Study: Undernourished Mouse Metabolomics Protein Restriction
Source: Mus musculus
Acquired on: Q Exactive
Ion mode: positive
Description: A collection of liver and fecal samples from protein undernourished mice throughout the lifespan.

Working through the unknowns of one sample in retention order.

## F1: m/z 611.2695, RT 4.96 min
{"ions": [[81.070, 10, "C6H9+"], [93.070, 9, "C7H9+"], [95.086, 8, "C7H11+"], [105.071, 6, "C8H9+"], [108.012, 6, "C2H6NO2S+"], [119.086, 7, "C9H11+"], [126.022, 96, "C2H8NO3S+"], [133.102, 6, "C10H13+"], [143.086, 10, "C11H11+"], [145.102, 10, "C11H13+"], [155.087, 6, "C12H11+"], [157.102, 23, "C12H13+"], [159.118, 6, "C12H15+"], [169.102, 7, "C13H13+"], [183.117, 13, "C14H15+"], [185.134, 8, "C14H17+"], [193.103, 6, "C15H13+"], [197.134, 15, "C15H17+"], [199.149, 16, "C15H19+"], [208.065, 24, "C7H14NO4S+"], [209.133, 17], [211.148, 7, "C16H19+"], [227.144, 18, "C16H19O+"], [235.150, 21, "C18H19+"], [243.175, 6, "C17H23O+"], [253.160, 8, "C18H21O+"], [275.181, 8], [317.228, 27], [335.239, 61], [353.250, 14], [460.252, 45, "C23H40O7S+•"], [478.264, 100], [478.329, 8], [496.274, 33], [514.285, 80, "C26H44NO7S+"], [531.311, 22, "C26H47N2O7S+"]]}
Call: Ion C26H47N2O10S2+, likely [M+NH4]+ of C26H43NO10S2; structure open.
Structure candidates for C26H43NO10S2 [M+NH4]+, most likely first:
CC(CCC(=O)NCCS(=O)(=O)O)C1CCC2C3C(=O)CC4CC(OS(=O)(=O)O)CCC4(C)C3CC(O)C12C (in silico) (6%)
CC(CCC(=O)NCCS(=O)(=O)O)C1CCC2C3C(OS(=O)(=O)O)CC4CC(=O)CCC4(C)C3CC(O)C12C (in silico) (4%)
other (90%)

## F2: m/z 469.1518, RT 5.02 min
{"ions": [[81.071, 2], [91.055, 10, "C7H7+"], [95.049, 4], [95.086, 3], [99.081, 2], [105.071, 2], [107.050, 6, "C7H7O+"], [110.072, 3], [119.050, 27, "C8H7O+"], [122.037, 2], [123.045, 12, "C7H7O2+"], [137.060, 100, "C8H9O2+"], [147.045, 49, "C9H7O2+"], [149.024, 2], [151.040, 3], [165.019, 10, "C8H5O4+"], [177.019, 7, "C9H5O4+"], [179.035, 2], [179.071, 47, "C10H11O3+"], [183.030, 3], [197.082, 6, "C10H13O4+"], [207.030, 3], [225.039, 2], [281.048, 3], [285.075, 4], [301.072, 13, "C16H13O6+"], [313.070, 6, "C17H13O6+"], [433.131, 3]]}
Call: Ion C25H25O9+, likely [M+H]+ of C25H24O9; structure open.

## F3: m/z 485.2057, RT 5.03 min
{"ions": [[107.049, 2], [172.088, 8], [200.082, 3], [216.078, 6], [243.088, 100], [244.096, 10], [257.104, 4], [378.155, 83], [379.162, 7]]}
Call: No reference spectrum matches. Formula candidates: C24H29N4O7+ (score 0.10, explains 85%).

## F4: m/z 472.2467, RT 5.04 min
{"ions": [[108.045, 7, "C6H6NO+"], [120.082, 4], [121.089, 2], [124.076, 12, "C7H10NO+"], [138.092, 7, "C8H12NO+"], [168.066, 9, "C8H10NO3+"], [180.103, 100, "C10H14NO2+"], [303.171, 20, "C17H23N2O3+"], [347.161, 34, "C18H23N2O5+"], [472.247, 9, "precursor"]]}
Call: Tentative composition C25H34N3O6+. A better scan would help confirm this.

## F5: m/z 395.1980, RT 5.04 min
{"ions": [[55.055, 3], [58.908, 2], [67.055, 3], [69.070, 4, "C5H9+"], [71.050, 3], [81.070, 4], [93.070, 3], [95.049, 3], [95.086, 4], [96.081, 4, "C6H10N+"], [99.044, 3], [107.050, 6, "C7H7O+"], [113.060, 3], [120.081, 16, "C8H10N+"], [121.089, 3], [124.076, 25, "C7H10NO+"], [137.060, 5, "C8H9O2+"], [143.904, 3], [194.097, 5, "C14H12N+"], [198.092, 18, "C13H12NO+"], [210.092, 4], [212.108, 33, "C14H14NO+"], [224.279, 3], [226.123, 44, "C15H16NO+"], [245.174, 3], [254.118, 11, "C16H16NO2+"], [255.090, 5], [270.113, 7, "C16H16NO3+"], [271.121, 100, "C16H17NO3+•"], [272.129, 58, "C16H18NO3+"], [395.198, 87, "precursor"]]}
Call: Tentative composition C23H27N2O4+. The call may need more than this one scan.

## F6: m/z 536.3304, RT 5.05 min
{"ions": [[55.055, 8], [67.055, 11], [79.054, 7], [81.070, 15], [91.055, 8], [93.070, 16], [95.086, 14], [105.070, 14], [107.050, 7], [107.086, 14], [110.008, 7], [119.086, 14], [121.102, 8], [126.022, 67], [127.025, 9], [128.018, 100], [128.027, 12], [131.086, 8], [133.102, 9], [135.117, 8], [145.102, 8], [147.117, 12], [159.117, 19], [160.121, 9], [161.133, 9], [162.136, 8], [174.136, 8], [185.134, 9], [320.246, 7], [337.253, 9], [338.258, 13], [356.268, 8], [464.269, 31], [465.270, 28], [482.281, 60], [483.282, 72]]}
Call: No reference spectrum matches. Formula: undetermined. Low-mass fragments fit 161.133 C12H17+, 159.117 C12H15+, 147.117 C11H15+, 145.102 C11H13+, 135.117 C10H15+, 133.102 C10H13+, 131.086 C10H11+, 121.102 C9H13+, 119.086 C9H11+, 107.086 C8H11+, 107.050 C7H7O+, 105.070 C8H9+, 95.086 C7H11+, 93.070 C7H9+, 91.055 C7H7+, 81.070 C6H9+, 79.054 C6H7+, 67.055 C5H7+, 55.055 C4H7+.

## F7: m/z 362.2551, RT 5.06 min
{"ions": [[55.055, 19, "C4H7+"], [57.034, 18, "C3H5O+"], [67.055, 28, "C5H7+"], [69.070, 14, "C5H9+"], [71.049, 11, "C4H7O+"], [79.055, 27, "C6H7+"], [81.070, 42, "C6H9+"], [83.050, 12, "C5H7O+"], [83.086, 11, "C6H11+"], [85.065, 9, "C5H9O+"], [91.055, 17, "C7H7+"], [93.070, 29, "C7H9+"], [95.049, 9, "C6H7O+"], [95.086, 28, "C7H11+"], [97.065, 38, "C6H9O+"], [97.102, 14, "C7H13+"], [99.081, 16, "C6H11O+"], [101.060, 9, "C5H9O2+"], [105.070, 15, "C8H9+"], [107.049, 10, "C7H7O+"], [107.086, 20, "C8H11+"], [109.065, 18, "C7H9O+"], [109.102, 14, "C8H13+"], [119.086, 16, "C9H11+"], [121.102, 17, "C9H13+"], [123.081, 38, "C8H11O+"], [131.086, 13, "C10H11+"], [135.081, 13, "C9H11O+"], [137.097, 11, "C9H13O+"], [145.102, 9, "C11H13+"], [149.097, 23, "C10H13O+"], [251.165, 10, "C15H23O3+"], [273.185, 22, "C18H25O2+"], [291.196, 100, "C18H27O3+"], [309.207, 34, "C18H29O4+"], [327.218, 14, "C18H31O5+"]]}
Call: Tentatively delta14-9-PhytoF, CCC(O)C=CC(O)C1CC(O)C(CCCCCCCC(=O)O)O1 or a related isomer (C18H32O6, [M+NH4]+).
Structure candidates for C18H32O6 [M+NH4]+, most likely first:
delta14-10-PhytoF, CCC(O)C=CC1OC(C(O)CCCCCCCC(=O)O)CC1O (12%)
delta14-9-PhytoF, CCC(O)C=CC(O)C1CC(O)C(CCCCCCCC(=O)O)O1 (6%)
FA 18:2+4O, CCC(O)C1CC(O)C(C=CC(O)CCCCCCCC(=O)O)O1 (6%)
delta10-13-PhytoF, CCC1OC(C(O)C=CC(O)CCCCCCCC(=O)O)CC1O (5%)
other (71%)

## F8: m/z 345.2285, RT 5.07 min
{"ions": [[55.055, 15, "C4H7+"], [57.034, 21, "C3H5O+"], [67.055, 21, "C5H7+"], [71.049, 8, "C4H7O+"], [79.054, 19, "C6H7+"], [81.034, 9, "C5H5O+"], [81.070, 26, "C6H9+"], [85.065, 7, "C5H9O+"], [91.055, 12, "C7H7+"], [93.070, 15, "C7H9+"], [95.049, 10, "C6H7O+"], [95.086, 30, "C7H11+"], [97.065, 16, "C6H9O+"], [97.101, 14, "C7H13+"], [99.081, 11, "C6H11O+"], [107.050, 8, "C7H7O+"], [107.086, 19, "C8H11+"], [109.102, 7, "C8H13+"], [119.086, 11, "C9H11+"], [121.065, 12, "C8H9O+"], [121.102, 9, "C9H13+"], [123.081, 43, "C8H11O+"], [125.097, 13, "C8H13O+"], [131.050, 7, "C9H7O+"], [131.086, 7, "C10H11+"], [135.081, 9, "C9H11O+"], [137.060, 39, "C8H9O2+"], [145.102, 9, "C11H13+"], [149.097, 27, "C10H13O+"], [155.107, 7, "C9H15O2+"], [165.019, 11], [175.112, 8, "C12H15O+"], [217.159, 7, "C15H21O+"], [273.186, 16, "C18H25O2+"], [291.197, 100, "C18H27O3+"], [309.207, 8, "C18H29O4+"]]}
Call: Ion C18H33O6+, likely [M+H]+ of C18H32O6; structure open.
Structure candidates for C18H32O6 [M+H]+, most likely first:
delta14-10-PhytoF, CCC(O)C=CC1OC(C(O)CCCCCCCC(=O)O)CC1O (7%)
FA 18:2+4O, CCC(O)C1CC(O)C(C=CC(O)CCCCCCCC(=O)O)O1 (6%)
delta10-13-PhytoF, CCC1OC(C(O)C=CC(O)CCCCCCCC(=O)O)CC1O (4%)
delta14-9-PhytoF, CCC(O)C=CC(O)C1CC(O)C(CCCCCCCC(=O)O)O1 (4%)
other (79%)

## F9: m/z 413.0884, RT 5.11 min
{"ions": [[55.055, 6, "C4H7+"], [67.055, 6, "C5H7+"], [71.049, 5, "C4H7O+"], [81.070, 9, "C6H9+"], [85.029, 10, "C4H5O2+"], [91.055, 6, "C7H7+"], [95.086, 7], [97.029, 8, "C5H5O2+"], [105.034, 8, "C7H5O+"], [105.071, 5, "C8H9+"], [107.049, 6, "C7H7O+"], [109.102, 5], [113.023, 15, "C5H5O3+"], [119.049, 4, "C8H7O+"], [123.045, 5, "C7H7O2+"], [124.076, 6], [127.039, 5, "C6H7O3+"], [129.019, 29, "C5H5O4+"], [138.092, 6], [141.019, 38, "C6H5O4+"], [145.050, 4, "C6H9O4+"], [147.045, 22, "C9H7O2+"], [153.019, 55, "C7H5O4+"], [164.072, 6], [165.019, 64, "C8H5O4+"], [182.081, 4], [183.030, 21, "C8H7O5+"], [189.112, 5], [272.128, 10], [273.076, 17, "C15H13O5+"], [278.221, 4], [280.238, 4], [285.076, 12, "C16H13O5+"], [288.123, 4], [293.030, 100, "C13H9O8+"], [413.088, 57, "precursor"]]}
Call: Ion C21H17O9+, likely [M+H]+ of C21H16O9; structure open.

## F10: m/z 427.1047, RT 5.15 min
{"ions": [[79.055, 5, "C6H7+"], [81.070, 9, "C6H9+"], [91.055, 6, "C7H7+"], [95.086, 4, "C7H11+"], [97.029, 47, "C5H5O2+"], [107.050, 70, "C7H7O+"], [107.086, 4, "C8H11+"], [111.082, 4], [113.024, 18, "C5H5O3+"], [125.024, 80, "C6H5O3+"], [135.044, 4, "C8H7O2+"], [137.061, 4, "C8H9O2+"], [141.056, 7, "C7H9O3+"], [144.165, 4], [149.023, 9, "C8H5O3+"], [160.138, 4], [163.040, 12, "C9H7O3+"], [165.092, 4, "C10H13O2+"], [166.087, 9], [167.035, 92, "C8H7O4+"], [179.035, 44, "C9H7O4+"], [197.046, 12, "C9H9O5+"], [201.153, 4], [229.087, 15, "C14H13O3+"], [236.958, 4], [239.140, 9], [257.082, 14, "C15H13O4+"], [272.185, 5], [285.076, 53, "C16H13O5+"], [291.051, 100, "C14H11O7+"], [291.082, 6], [303.088, 19, "C16H15O6+"], [315.086, 6, "C17H15O6+"], [400.470, 4], [409.093, 18, "C22H17O8+"], [427.103, 46, "precursor"]]}
Call: Ion C22H19O9+, likely [M+H]+ of C22H18O9; structure open.

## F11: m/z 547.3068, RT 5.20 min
{"ions": [[67.055, 4], [69.034, 2], [79.055, 6, "C6H7+"], [81.070, 6, "C6H9+"], [93.070, 8, "C7H9+"], [95.086, 11, "C7H11+"], [97.029, 6, "C5H5O2+"], [105.034, 18, "C7H5O+"], [105.070, 6, "C8H9+"], [107.050, 100, "C7H7O+"], [107.086, 7, "C8H11+"], [108.012, 3], [109.102, 5, "C8H13+"], [119.086, 4, "C9H11+"], [121.101, 4], [126.023, 43, "C2H8NO3S+"], [131.086, 4], [133.102, 6, "C10H13+"], [135.044, 4], [135.117, 3], [143.086, 3], [145.050, 3], [145.102, 5, "C11H13+"], [147.117, 5, "C11H15+"], [155.087, 2], [159.117, 6, "C12H15+"], [161.133, 3], [201.165, 2], [211.150, 2], [228.139, 3], [267.086, 4], [351.234, 2], [387.254, 40, "C24H35O4+"], [494.259, 3], [512.270, 68, "C26H42NO7S+"], [512.346, 3]]}
Call: Tentative composition C26H47N2O8S+. This ion alone may not settle the call.

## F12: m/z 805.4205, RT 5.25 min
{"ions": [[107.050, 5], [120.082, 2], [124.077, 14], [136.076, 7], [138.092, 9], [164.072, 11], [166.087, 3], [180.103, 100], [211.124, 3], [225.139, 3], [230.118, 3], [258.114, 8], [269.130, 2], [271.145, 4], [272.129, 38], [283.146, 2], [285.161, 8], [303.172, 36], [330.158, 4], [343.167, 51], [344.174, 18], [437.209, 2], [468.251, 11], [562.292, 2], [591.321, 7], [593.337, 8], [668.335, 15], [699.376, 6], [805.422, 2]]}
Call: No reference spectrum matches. Formula: undetermined. Low-mass fragments fit 138.092 C8H12NO+, 136.076 C8H10NO+, 124.077 C7H10NO+.

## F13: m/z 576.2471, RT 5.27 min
{"ions": [[69.034, 9, "C4H5O+"], [79.054, 4, "C6H7+"], [95.050, 3], [105.034, 100, "C7H5O+"], [107.050, 50, "C7H7O+"], [123.045, 2], [127.039, 6, "C6H7O3+"], [137.060, 13, "C8H9O2+"], [138.063, 2], [231.067, 4], [249.077, 4], [267.087, 50, "C13H15O6+"], [576.252, 2, "precursor"]]}
Call: Tentative composition C29H38NO11+.

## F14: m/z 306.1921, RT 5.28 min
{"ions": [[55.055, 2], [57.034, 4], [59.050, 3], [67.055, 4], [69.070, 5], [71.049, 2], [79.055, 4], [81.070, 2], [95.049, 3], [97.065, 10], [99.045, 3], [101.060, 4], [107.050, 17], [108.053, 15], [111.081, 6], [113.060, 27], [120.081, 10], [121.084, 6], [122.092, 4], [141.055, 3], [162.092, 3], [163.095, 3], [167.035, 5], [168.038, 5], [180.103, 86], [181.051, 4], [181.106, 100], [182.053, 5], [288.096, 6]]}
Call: Tentative composition C14H28NO6+. A better scan would help confirm this.

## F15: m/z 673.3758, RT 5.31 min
{"ions": [[67.055, 4], [81.070, 5, "C6H9+"], [85.065, 4], [93.071, 7, "C7H9+"], [95.086, 6, "C7H11+"], [105.070, 6, "C8H9+"], [107.086, 4], [108.012, 7, "C2H6NO2S+"], [109.102, 3], [119.086, 6, "C9H11+"], [121.102, 5, "C9H13+"], [126.023, 100, "C2H8NO3S+"], [131.086, 5, "C10H11+"], [133.102, 6, "C10H13+"], [141.055, 2], [143.086, 3], [145.102, 5, "C11H13+"], [147.117, 7, "C11H15+"], [149.133, 3], [157.102, 4], [159.118, 11, "C12H15+"], [161.133, 7, "C12H17+"], [173.132, 3], [175.149, 3], [177.128, 3], [185.133, 2], [199.149, 4], [208.065, 3], [211.149, 3], [213.165, 4], [319.243, 6], [337.254, 13], [355.265, 5, "C24H35O2+"], [462.269, 29], [480.280, 58], [498.292, 8, "C26H44NO6S+"]]}
Call: Tentative composition C33H57N2O10S+.
